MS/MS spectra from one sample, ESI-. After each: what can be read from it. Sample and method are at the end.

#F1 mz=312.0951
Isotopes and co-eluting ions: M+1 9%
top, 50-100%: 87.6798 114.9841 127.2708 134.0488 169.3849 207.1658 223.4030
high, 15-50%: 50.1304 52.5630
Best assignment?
[M+HCOO]- of C10H13N5O4; a weak lead is Adenosine, Nc1ncnc2c1ncn2C1OC(CO)C(O)C1O or something close to it. Much of the strong signal is not assigned to this ion. Observed at 32.8 min. CE 53.

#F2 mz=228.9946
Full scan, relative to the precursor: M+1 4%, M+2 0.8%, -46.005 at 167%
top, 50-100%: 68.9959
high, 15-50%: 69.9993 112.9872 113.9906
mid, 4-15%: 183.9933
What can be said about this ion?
Ion formula C4H3F6O4-; adduct and structure open. A better scan would help confirm this. (p = 0.97). Observed at 32.9 min. CE 53.
Peak formulas, by exact mass: 68.9959 CF3- loss of C3H3F3O4

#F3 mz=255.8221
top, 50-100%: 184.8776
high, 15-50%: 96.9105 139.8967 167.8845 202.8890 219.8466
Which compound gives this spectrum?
Reads as inorganic or metal-containing ion. (p = 0.80). Observed at 32.9 min. CE 53.

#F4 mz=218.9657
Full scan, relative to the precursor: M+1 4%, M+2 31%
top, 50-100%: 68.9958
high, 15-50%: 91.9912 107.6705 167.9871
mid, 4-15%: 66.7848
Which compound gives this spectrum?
[M+Cl]- of C3H2F6O2, probably 1,1,1,3,3,3-hexafluoropropane-2,2-diol, OC(O)(C(F)(F)F)C(F)(F)F. A better scan would help confirm this. (p = 0.75). Observed at 32.8 min. CE 53.
Chance of each structure for C3H2F6O2 [M+Cl]-: 1,1,1,3,3,3-hexafluoropropane-2,2-diol, OC(O)(C(F)(F)F)C(F)(F)F 0.75 | other 0.25
Peak formulas, by exact mass: 68.9958 CF3- loss of C2H2ClF3O2

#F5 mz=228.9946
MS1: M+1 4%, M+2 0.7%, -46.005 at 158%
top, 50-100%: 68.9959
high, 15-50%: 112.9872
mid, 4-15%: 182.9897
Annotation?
Ion formula probably C4H3F6O4-. (p = 0.84). Observed at 32.8 min. CE 53.
Peak formulas, by exact mass: 182.9897 C3HF6O2- loss of CH2O2 | 68.9959 CF3- loss of C3H3F3O4

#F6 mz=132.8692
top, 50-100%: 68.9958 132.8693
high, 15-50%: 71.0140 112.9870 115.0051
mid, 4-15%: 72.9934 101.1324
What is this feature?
No formula scored well. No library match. The spectrum may be mixed. Observed at 32.9 min. CE 53.

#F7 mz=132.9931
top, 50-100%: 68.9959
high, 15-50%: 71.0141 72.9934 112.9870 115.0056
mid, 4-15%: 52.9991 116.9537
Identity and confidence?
By mass alone: 71.0141 C3H3O2-. No formula scored well. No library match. The spectrum may be mixed. Observed at 32.7 min. CE 53.

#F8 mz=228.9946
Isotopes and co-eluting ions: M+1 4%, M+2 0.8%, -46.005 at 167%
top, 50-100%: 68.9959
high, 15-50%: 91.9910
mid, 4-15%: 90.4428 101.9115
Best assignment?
Ion formula C4H3F6O4-; adduct and structure open. A better scan would help confirm this. (p = 0.97). Observed at 32.9 min. CE 53.
Peak formulas, by exact mass: 68.9959 CF3- loss of C3H3F3O4

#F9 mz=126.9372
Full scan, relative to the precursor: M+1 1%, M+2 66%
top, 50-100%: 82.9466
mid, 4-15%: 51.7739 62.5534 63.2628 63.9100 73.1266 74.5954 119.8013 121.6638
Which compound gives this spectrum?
Reads as inorganic or metal-containing ion. A better scan would help confirm this. (p = 0.78). Observed at 32.7 min. CE 53.

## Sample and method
Organism: Mus musculus
Mass spectrometer: Thermo Q Exactive Orbitrap
Material: duodenum intestinal content
Time: 4 h after injection
Treatment: vehicle (saline)
Run details: chromatography: HILIC; Merck SeQuant ZIC-HILIC (150 x 2.1 mm, 5 µm); treatment group: Vehicle; sample source: Intestinal content
Dataset: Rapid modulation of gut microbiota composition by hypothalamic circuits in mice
